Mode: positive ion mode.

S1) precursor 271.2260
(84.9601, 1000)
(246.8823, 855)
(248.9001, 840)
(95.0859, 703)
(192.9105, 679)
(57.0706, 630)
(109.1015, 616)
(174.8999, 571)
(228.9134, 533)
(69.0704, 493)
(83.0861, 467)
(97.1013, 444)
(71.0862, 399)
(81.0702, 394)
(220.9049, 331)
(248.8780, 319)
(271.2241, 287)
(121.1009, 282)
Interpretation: Fragments with one fitting formula: 109.1015 C8H13+, 97.1013 C7H13+, 95.0859 C7H11+, 83.0861 C6H11+, 81.0702 C6H9+, 71.0862 C5H11+, 69.0704 C5H9+, 57.0706 C4H9+. Observed at 161 s.

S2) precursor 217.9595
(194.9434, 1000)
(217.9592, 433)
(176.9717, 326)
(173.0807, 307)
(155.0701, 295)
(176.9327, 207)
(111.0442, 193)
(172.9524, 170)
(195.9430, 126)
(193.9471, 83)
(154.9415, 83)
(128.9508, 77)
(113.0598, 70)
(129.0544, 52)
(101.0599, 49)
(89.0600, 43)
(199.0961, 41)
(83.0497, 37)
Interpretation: Reads as inorganic or metal-containing ion. Observed at 165 s.

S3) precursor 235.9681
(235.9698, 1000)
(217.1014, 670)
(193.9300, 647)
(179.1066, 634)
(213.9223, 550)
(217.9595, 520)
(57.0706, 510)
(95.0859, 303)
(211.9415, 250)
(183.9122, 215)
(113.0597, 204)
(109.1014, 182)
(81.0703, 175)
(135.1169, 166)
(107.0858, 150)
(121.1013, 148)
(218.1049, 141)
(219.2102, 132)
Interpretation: Not annotated. Observed at 167 s.

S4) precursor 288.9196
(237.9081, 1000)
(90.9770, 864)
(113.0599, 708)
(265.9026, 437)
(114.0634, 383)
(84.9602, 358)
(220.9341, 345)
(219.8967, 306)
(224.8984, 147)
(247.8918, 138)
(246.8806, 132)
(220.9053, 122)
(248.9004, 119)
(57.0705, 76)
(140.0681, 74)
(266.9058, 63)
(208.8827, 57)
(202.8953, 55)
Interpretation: Reads as inorganic or metal-containing ion. Observed at 176 s.

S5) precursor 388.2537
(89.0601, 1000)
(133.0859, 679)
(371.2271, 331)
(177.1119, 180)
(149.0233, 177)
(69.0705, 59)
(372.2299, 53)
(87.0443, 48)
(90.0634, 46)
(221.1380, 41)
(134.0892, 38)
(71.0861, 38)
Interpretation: Likely Octaethylene glycol, OCCOCCOCCOCCOCCOCCOCCOCCO (C16H34O9, [M+NH4]+). Likely class: Organooxygen compounds. Observed at 181 s.
Structure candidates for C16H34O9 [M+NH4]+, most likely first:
  0.89 Octaethylene glycol, OCCOCCOCCOCCOCCOCCOCCOCCO
  0.11 other
Peak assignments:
  371.2271: C16H35O9+ (NH3 lost)
  177.1119: C8H17O4+ from *CCOCCOCCOCCO
  149.0233: C8H5O3+
  133.0859: C6H13O3+ from *CCOCCOCCO
  89.0601: C4H9O2+ from *CCOCCO
  87.0443: C4H7O2+
  69.0705: C5H9+

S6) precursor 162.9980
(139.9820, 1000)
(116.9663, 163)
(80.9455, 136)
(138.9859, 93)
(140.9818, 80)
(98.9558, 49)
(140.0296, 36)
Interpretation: Reads as inorganic or metal-containing ion. Observed at 182 s.

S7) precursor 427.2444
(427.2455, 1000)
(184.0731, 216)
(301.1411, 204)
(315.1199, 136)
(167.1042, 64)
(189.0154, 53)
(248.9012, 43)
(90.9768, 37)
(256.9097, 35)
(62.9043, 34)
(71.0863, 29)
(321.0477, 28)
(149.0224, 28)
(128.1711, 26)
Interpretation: Fragments with one fitting formula: 71.0863 C5H11+. Formula candidates: C24H36NaO5+ (60% of fragment height). Observed at 184 s.

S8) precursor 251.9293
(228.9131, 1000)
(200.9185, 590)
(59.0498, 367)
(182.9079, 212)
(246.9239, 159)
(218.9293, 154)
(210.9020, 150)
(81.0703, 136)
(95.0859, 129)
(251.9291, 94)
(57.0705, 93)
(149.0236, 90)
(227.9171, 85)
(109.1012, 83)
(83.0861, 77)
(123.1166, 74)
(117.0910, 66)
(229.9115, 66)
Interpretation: Reads as inorganic or metal-containing ion. Observed at 185 s.

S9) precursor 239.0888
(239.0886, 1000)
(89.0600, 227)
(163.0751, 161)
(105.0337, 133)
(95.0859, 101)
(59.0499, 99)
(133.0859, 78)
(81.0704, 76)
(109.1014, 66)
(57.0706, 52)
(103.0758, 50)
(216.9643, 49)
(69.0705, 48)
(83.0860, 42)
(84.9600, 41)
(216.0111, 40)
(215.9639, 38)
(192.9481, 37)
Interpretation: Fragments with one fitting formula: 109.1014 C8H13+, 95.0859 C7H11+, 89.0600 C4H9O2+, 83.0860 C6H11+, 81.0704 C6H9+, 69.0705 C5H9+, 59.0499 C3H7O+, 57.0706 C4H9+. Often a marker: 89.0600 (polyethylene glycol unit); isomers are possible. Observed at 187 s.

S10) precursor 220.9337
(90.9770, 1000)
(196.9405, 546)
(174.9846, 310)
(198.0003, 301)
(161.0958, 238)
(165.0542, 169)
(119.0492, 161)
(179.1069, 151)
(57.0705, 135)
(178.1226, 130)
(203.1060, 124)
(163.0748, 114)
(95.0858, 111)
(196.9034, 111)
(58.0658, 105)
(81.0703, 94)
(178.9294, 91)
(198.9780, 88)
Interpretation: No annotation. Observed at 190 s.

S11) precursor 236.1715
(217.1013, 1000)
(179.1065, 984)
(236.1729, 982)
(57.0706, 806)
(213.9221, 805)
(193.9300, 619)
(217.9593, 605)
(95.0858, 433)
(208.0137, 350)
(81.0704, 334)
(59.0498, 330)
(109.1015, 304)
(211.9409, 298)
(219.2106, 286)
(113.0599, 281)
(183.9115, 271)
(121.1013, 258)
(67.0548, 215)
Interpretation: No annotation. Observed at 193 s.

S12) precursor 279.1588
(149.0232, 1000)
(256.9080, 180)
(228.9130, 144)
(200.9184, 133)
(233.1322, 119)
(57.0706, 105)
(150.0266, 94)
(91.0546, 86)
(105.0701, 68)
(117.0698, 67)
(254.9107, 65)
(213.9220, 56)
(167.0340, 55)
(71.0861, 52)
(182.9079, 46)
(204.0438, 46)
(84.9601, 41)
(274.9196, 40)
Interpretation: Ion C16H23O4+, likely [M+H]+ of C16H22O4; structure open. Likely class: Benzene and substituted derivatives. This scan alone may not settle the call. Observed at 195 s.
Structure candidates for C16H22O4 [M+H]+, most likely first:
  0.08 Dibutyl phthalate, CCCCOC(=O)c1ccccc1C(=O)OCCCC
  0.07 MEHP, CCCCC(CC)COC(=O)c1ccccc1C(=O)O
  0.03 Diisobutyl phthalate, CC(C)COC(=O)c1ccccc1C(=O)OCC(C)C
  0.03 Octyl hydrogen phthalate, CCCCCCCCOC(=O)c1ccccc1C(=O)O
  0.79 other
Peak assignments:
  167.0340: C8H7O4+
  149.0232: C8H5O3+
  117.0698: C9H9+
  105.0701: C8H9+
  91.0546: C7H7+
  71.0861: C5H11+
  57.0706: C4H9+

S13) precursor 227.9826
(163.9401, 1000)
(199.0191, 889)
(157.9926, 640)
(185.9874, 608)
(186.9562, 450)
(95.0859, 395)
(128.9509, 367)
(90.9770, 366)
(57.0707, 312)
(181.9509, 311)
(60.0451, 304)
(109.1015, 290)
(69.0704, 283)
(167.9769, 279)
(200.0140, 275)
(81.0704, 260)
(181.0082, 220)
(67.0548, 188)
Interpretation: Fragments with one fitting formula: 60.0451 C2H6NO+. Observed at 196 s.

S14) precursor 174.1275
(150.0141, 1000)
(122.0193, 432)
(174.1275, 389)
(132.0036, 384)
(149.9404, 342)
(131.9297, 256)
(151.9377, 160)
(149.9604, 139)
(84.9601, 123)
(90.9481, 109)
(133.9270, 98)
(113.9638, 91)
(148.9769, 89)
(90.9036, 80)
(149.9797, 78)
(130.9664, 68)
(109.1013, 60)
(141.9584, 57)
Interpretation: Ion formula probably C12H16N+. This spectrum alone may not be enough to confirm it. Observed at 206 s.

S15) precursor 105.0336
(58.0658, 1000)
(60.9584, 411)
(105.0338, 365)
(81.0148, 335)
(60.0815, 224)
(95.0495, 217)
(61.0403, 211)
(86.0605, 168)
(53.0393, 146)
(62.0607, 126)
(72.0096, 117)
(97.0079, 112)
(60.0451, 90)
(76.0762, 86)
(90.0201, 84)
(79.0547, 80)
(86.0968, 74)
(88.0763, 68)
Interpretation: Ion formula probably C7H5O+. Possibly formed in the source. Observed at 206 s.

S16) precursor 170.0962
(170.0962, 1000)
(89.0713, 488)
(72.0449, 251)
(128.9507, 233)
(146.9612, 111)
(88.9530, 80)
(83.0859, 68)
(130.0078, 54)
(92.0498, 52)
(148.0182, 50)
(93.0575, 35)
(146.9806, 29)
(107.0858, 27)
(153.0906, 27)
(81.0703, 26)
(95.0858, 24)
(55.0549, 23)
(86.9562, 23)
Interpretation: Ion formula probably C12H12N+. Much of the strong signal is not assigned to this ion. Observed at 207 s.

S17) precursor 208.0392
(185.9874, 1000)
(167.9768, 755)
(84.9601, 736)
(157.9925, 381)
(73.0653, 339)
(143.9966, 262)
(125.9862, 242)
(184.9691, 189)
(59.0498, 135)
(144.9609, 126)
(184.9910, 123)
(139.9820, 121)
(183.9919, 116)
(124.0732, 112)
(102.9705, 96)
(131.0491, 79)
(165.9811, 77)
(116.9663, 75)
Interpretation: Fragments with one fitting formula: 73.0653 C4H9O+, 59.0498 C3H7O+. Observed at 207 s.

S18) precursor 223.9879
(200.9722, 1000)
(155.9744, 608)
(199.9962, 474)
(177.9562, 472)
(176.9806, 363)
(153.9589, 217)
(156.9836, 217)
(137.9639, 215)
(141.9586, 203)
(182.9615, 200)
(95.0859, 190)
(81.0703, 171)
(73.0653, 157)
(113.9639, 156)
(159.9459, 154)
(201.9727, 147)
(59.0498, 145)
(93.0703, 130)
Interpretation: Reads as inorganic or metal-containing ion. Observed at 207 s.

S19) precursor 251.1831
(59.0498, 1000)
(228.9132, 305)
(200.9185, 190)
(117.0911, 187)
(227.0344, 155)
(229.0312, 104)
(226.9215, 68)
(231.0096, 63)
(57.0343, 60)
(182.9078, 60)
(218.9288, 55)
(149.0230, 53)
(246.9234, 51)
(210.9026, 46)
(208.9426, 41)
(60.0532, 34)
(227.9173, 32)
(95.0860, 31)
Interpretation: [M+H]+ of C12H26O5; best candidate, uncertain: Tetrapropylene glycol, CC(O)COC(C)COC(C)COC(C)CO. Likely class: Organooxygen compounds. Observed at 211 s.
Structure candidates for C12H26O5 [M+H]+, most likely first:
  0.51 Tetrapropylene glycol, CC(O)COC(C)COC(C)COC(C)CO
  0.05 CC(O)COC(C)COCC(C)OCC(C)O
  0.03 CC(O)COCC(C)OC(C)COCC(C)O
  0.41 other
Peak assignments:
  117.0911: C6H13O2+
  59.0498: C3H7O+
  57.0343: C3H5O+

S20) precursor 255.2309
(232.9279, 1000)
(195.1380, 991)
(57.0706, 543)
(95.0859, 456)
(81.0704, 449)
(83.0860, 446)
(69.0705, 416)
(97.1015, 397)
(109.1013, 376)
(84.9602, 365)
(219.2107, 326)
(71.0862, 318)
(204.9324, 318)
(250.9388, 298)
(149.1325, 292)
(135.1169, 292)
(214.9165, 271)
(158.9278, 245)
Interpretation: The ion is C16H31O2+. Likely class: Fatty Acyls. Observed at 224 s.
Peak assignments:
  219.2107: C16H27+ (2 H2O lost)
  135.1169: C10H15+
  109.1013: C8H13+
  97.1015: C7H13+
  95.0859: C7H11+
  83.0860: C6H11+
  81.0704: C6H9+
  71.0862: C5H11+
  69.0705: C5H9+
  57.0706: C4H9+

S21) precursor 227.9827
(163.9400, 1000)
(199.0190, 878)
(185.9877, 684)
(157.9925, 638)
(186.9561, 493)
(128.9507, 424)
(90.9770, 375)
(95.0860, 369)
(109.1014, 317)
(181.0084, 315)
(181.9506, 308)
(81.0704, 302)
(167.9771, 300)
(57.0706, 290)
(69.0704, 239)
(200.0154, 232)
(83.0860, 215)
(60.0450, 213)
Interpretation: Fragments with one fitting formula: 60.0450 C2H6NO+. Observed at 230 s.

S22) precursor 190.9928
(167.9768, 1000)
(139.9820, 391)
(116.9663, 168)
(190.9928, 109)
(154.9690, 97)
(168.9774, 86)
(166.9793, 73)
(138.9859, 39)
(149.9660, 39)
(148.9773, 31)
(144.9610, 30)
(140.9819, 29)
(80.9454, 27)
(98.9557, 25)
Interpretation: Reads as inorganic or metal-containing ion. Observed at 230 s.

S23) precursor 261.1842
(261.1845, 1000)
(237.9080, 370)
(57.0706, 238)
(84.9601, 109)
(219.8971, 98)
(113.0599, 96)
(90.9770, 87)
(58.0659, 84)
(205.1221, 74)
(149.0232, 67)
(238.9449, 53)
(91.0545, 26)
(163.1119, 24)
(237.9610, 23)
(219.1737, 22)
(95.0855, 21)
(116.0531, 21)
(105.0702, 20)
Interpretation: Neutral losses: C4H8 to 205.1221. Fragments with one fitting formula: 105.0702 C8H9+, 95.0855 C7H11+, 91.0545 C7H7+, 58.0659 C3H8N+, 57.0706 C4H9+. Observed at 234 s.

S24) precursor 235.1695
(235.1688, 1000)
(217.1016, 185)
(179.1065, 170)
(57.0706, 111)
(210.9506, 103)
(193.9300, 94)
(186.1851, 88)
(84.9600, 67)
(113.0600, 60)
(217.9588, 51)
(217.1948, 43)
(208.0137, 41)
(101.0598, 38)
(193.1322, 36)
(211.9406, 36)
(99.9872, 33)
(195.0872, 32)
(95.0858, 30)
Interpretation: Ion C15H23O2+, likely [M+H]+ of C15H22O2; structure open. Observed at 239 s.

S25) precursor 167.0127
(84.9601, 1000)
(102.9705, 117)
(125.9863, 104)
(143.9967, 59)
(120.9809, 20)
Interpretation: Likely calcium adduct ion: CaC5H7N2O2+. Observed at 240 s.

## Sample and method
Instrument: Q Exactive
Study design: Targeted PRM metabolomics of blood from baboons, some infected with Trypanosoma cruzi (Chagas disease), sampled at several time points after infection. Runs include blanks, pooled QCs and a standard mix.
Run details: run type: blank; method: polar-C18, positive PRM, Q Exactive Plus
Project: Massive UTEP BB Pos PRM 04192019
